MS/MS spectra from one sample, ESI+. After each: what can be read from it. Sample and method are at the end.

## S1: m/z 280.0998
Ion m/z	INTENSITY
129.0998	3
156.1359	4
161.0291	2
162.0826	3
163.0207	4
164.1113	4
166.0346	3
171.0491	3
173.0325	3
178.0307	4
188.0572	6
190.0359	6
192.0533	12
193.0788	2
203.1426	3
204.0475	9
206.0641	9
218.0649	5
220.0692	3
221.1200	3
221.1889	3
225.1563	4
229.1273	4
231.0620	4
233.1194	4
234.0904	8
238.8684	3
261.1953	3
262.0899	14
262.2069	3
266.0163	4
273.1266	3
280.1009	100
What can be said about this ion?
Ion formula probably C14H18NO3S+. Observed at 4.5 min.

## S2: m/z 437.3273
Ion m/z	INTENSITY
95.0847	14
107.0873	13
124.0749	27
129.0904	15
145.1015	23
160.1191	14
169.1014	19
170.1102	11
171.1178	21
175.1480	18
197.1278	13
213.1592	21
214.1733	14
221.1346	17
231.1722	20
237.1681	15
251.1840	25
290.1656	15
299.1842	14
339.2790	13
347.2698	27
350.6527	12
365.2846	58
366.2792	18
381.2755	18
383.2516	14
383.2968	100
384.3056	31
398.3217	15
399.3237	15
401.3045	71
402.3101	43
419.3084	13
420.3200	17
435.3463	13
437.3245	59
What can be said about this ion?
Ion formula C26H45O5+; adduct and structure open. This scan alone may not settle the call. Observed at 4.5 min.

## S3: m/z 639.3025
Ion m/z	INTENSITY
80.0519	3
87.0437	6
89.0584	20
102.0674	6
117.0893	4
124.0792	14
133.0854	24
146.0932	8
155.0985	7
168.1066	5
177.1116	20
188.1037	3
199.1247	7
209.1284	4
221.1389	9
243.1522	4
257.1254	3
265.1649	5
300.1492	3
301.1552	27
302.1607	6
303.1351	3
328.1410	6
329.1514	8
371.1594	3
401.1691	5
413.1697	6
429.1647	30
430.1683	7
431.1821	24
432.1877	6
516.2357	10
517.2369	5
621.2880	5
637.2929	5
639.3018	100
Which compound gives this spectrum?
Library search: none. Formula candidates: C33H43N4O9+ (score 0.12, explains 87%). Low-mass fragments fit 87.0437 C4H7O2+. Observed at 4.5 min.

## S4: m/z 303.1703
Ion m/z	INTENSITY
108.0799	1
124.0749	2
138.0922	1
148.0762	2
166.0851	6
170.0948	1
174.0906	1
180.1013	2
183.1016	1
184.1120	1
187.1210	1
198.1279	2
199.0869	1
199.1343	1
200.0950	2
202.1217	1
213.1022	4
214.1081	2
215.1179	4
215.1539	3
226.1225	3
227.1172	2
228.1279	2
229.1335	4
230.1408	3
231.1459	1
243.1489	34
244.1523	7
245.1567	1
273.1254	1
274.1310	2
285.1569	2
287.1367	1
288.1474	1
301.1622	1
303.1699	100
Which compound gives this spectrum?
Tentatively CCC1=C(C)C(=O)NC1=Cc1[nH]c(C)c(CCC(=O)O)c1C or a related isomer (C17H22N2O3, [M+H]+). Confidence 0.51. Observed at 4.4 min.
Peak formulas, by exact mass: 303.1699 C17H23N2O3+ (precursor); 243.1489 C15H19N2O+ loss of C2H4O2; 229.1335 C14H17N2O+ loss of C3H6O2; 227.1172 C14H15N2O+ loss of C3H8O2; 226.1225 C15H16NO+ loss of C2H7NO2; 215.1539 C14H19N2+ loss of C3H4O3; 215.1179 C13H15N2O+ loss of C4H8O2; 213.1022 C13H13N2O+ loss of C4H10O2; 198.1279 C14H16N+ loss of C3H7NO3; 180.1013 C10H14NO2+ loss of C7H9NO; 166.0851 C9H12NO2+ loss of C8H11NO; 148.0762 C9H10NO+ loss of C8H13NO2; 124.0749 C7H10NO+ loss of C10H13NO2
Possible structures for C17H22N2O3 [M+H]+ (probability): CCC1=C(C)C(=O)NC1=Cc1[nH]c(C)c(CCC(=O)O)c1C, p=0.10; CCC1=C(CC)C(=Cc2[nH]cc(CCC(=O)O)c2C)NC1=O, p=0.04; CCC1=C(C)C(=O)NC1=Cc1cc(C)c(CCCC(=O)O)[nH]1, p=0.03; not listed, p=0.83

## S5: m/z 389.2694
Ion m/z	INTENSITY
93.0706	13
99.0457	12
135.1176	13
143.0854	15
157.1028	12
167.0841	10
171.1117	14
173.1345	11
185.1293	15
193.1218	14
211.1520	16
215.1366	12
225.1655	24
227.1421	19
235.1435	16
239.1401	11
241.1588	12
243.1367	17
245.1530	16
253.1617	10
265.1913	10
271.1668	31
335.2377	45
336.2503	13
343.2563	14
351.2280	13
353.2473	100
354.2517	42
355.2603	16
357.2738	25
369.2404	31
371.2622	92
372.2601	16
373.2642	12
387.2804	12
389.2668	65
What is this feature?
Ion formula C24H37O4+; adduct and structure open. This scan alone may not settle the call. Observed at 4.5 min.

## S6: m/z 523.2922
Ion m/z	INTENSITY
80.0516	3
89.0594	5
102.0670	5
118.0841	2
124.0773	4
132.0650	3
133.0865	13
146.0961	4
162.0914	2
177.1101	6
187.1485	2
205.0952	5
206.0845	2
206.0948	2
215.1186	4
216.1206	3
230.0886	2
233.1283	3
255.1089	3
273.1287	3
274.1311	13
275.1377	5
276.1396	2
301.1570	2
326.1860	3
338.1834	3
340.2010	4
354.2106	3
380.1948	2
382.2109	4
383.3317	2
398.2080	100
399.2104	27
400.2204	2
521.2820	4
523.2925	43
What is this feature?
Ion formula probably C23H48NaO9S+. The call may need more than this one scan. Some main peaks are unassigned, so the spectrum may be mixed. Observed at 4.5 min.

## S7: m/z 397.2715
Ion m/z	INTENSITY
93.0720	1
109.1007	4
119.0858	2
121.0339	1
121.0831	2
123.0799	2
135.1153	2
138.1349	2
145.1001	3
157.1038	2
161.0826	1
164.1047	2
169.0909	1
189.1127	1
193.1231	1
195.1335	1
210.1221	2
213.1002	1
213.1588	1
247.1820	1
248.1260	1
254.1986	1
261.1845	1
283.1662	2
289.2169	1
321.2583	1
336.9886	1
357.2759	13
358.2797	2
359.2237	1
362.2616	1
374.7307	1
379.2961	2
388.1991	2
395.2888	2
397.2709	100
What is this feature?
Ion formula probably C24H38NaO3+. Confidence 0.59. Observed at 4.6 min.
Peak formulas, by exact mass: 397.2709 C24H38NaO3+ (precursor); 321.2583 C24H33+ loss of H5NaO3; 289.2169 C19H29O2+ loss of C5H9NaO; 283.1662 C17H24NaO2+ loss of C7H14O; 261.1845 C17H25O2+ loss of C7H13NaO; 145.1001 C11H13+; 123.0799 C8H11O+; 119.0858 C9H11+; 109.1007 C8H13+

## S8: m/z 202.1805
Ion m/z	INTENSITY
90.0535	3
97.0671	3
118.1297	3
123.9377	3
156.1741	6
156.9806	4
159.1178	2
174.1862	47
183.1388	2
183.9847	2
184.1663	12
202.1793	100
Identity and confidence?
Ion formula C11H24NO2+; adduct and structure open. This scan alone may not settle the call. Observed at 4.5 min.

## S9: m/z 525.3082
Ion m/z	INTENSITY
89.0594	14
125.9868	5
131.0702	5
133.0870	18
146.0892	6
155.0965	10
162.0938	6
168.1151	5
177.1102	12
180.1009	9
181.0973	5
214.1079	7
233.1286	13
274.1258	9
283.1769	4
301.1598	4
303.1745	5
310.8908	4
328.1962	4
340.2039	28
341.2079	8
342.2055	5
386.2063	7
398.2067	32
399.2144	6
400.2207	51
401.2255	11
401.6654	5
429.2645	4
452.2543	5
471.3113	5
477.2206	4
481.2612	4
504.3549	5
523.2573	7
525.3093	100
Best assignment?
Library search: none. Formula: undetermined. Low-mass fragments fit 131.0702 C6H11O3+, 89.0594 C4H9O2+. Possible markers: 89.0594 (polyethylene glycol unit). Observed at 4.5 min.

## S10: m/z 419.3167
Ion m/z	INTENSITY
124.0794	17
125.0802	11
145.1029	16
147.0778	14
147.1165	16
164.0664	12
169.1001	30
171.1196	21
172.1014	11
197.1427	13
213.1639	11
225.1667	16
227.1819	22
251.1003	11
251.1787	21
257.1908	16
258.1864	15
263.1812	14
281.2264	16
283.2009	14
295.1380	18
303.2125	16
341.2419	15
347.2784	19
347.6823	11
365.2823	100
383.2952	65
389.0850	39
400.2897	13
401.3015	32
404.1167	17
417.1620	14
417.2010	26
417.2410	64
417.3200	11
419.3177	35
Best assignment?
Ion formula probably C26H43O4+. Some main peaks are unassigned, so the spectrum may be mixed. Observed at 4.5 min.

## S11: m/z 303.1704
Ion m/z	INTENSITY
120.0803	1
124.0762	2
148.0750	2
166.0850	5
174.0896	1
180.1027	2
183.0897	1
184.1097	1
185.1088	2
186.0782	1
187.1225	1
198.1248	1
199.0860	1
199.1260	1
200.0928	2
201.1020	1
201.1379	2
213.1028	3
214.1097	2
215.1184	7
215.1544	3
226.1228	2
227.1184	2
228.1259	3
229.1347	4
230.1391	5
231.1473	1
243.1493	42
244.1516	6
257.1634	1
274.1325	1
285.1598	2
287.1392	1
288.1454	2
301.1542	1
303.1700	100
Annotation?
Tentatively CCC1=C(C)C(=O)NC1=Cc1[nH]c(C)c(CCC(=O)O)c1C or a related isomer (C17H22N2O3, [M+H]+). Confidence 0.51. Observed at 4.5 min.
Peak formulas, by exact mass: 303.1700 C17H23N2O3+ (precursor); 285.1598 C17H21N2O2+ loss of H2O; 243.1493 C15H19N2O+ loss of C2H4O2; 227.1184 C14H15N2O+ loss of C3H8O2; 226.1228 C15H16NO+ loss of C2H7NO2; 215.1544 C14H19N2+ loss of C3H4O3; 215.1184 C13H15N2O+ loss of C4H8O2; 213.1028 C13H13N2O+ loss of C4H10O2; 166.0850 C9H12NO2+ loss of C8H11NO; 148.0750 C9H10NO+ loss of C8H13NO2; 124.0762 C7H10NO+ loss of C10H13NO2
Possible structures for C17H22N2O3 [M+H]+ (probability): CCC1=C(C)C(=O)NC1=Cc1[nH]c(C)c(CCC(=O)O)c1C, p=0.20; CCC1=C(CC)C(=Cc2[nH]cc(CCC(=O)O)c2C)NC1=O, p=0.04; CCC1=C(C)C(=O)NC1=Cc1cc(C)c(CCCC(=O)O)[nH]1, p=0.03; not listed, p=0.73

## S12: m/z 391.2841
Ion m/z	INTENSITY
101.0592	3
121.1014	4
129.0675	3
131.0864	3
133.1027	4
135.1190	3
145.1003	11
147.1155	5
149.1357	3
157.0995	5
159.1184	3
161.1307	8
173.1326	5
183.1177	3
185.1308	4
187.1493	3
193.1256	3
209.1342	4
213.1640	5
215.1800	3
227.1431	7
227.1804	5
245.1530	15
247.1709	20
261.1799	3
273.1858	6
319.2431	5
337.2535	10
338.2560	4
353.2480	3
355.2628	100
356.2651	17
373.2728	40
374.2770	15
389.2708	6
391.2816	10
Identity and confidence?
Ion formula C24H39O4+; adduct and structure open. This scan alone may not settle the call. Confidence 0.96. Observed at 4.5 min.
Peak formulas, by exact mass: 391.2816 C24H39O4+ (precursor); 373.2728 C24H37O3+ loss of H2O; 355.2628 C24H35O2+ loss of 2 H2O; 337.2535 C24H33O+ loss of 3 H2O; 245.1530 C16H21O2+ loss of C8H18O2; 213.1640 C16H21+ loss of C8H18O4; 173.1326 C13H17+; 147.1155 C11H15+; 145.1003 C11H13+

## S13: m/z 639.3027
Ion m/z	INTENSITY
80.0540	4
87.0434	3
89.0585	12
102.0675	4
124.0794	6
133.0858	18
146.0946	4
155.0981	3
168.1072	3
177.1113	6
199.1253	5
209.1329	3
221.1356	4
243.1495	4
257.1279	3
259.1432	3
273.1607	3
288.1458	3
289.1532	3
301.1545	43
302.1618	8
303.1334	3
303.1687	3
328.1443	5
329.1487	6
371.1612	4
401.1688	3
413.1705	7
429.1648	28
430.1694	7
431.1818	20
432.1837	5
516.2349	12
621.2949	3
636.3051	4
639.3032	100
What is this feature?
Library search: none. Formula candidates: C33H43N4O9+ (score 0.11, explains 85%). Low-mass fragments fit 133.0858 C6H13O3+, 87.0434 C4H7O2+. Possible markers: 133.0858 (polyethylene glycol unit). Observed at 4.5 min.

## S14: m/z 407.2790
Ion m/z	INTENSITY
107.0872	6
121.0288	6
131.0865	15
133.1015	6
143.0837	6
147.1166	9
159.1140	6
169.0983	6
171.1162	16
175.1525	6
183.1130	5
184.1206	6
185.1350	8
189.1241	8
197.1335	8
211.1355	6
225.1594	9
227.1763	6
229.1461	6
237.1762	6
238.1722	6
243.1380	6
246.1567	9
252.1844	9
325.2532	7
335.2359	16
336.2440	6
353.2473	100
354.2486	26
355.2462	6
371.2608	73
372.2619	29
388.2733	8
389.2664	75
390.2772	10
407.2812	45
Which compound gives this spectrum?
[M+H]+ of C24H38O5; probably 3-alpha-7-beta-12-keto, CC(CCC(=O)O)C1CCC2C3C(O)CC4CC(O)CCC4(C)C3CC(=O)C12C or a near isomer. This scan alone may not settle the call. Confidence 0.75. Observed at 4.4 min.
Peak formulas, by exact mass: 390.2772 C24H38O4+•; 389.2664 C24H37O4+ loss of H2O; 355.2462 C20H35O5+ loss of C4H4; 353.2473 C24H33O2+ loss of 3 H2O; 335.2359 C24H31O+ loss of H8O4; 325.2532 C23H33O+ loss of CH6O4; 171.1162 C13H15+; 147.1166 C11H15+; 133.1015 C10H13+; 121.0288 C7H5O2+
Possible structures for C24H38O5 [M+H]+ (probability): 3-alpha-7-beta-12-keto, CC(CCC(=O)O)C1CCC2C3C(O)CC4CC(O)CCC4(C)C3CC(=O)C12C, p=0.39; 3alpha,12beta-Dihydroxy-11-oxo-5beta-cholan-24-oic Acid, CC(CCC(=O)O)C1CCC2C3CCC4CC(O)CCC4(C)C3C(=O)C(O)C12C, p=0.03; not listed, p=0.58

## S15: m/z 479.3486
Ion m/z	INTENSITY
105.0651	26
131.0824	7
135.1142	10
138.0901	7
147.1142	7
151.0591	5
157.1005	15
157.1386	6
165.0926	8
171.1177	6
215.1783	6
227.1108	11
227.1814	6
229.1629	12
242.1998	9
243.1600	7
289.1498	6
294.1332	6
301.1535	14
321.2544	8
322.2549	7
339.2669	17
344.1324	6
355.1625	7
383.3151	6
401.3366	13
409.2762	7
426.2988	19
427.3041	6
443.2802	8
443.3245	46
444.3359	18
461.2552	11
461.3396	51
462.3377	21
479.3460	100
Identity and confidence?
Ion formula probably C27H47N2O5+. Observed at 4.5 min.

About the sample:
Source: Homo sapiens
Acquired on: maXis impact HD
This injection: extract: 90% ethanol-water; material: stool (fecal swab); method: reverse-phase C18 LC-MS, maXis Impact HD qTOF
Study: American Gut Phase 1 - Metabolomics
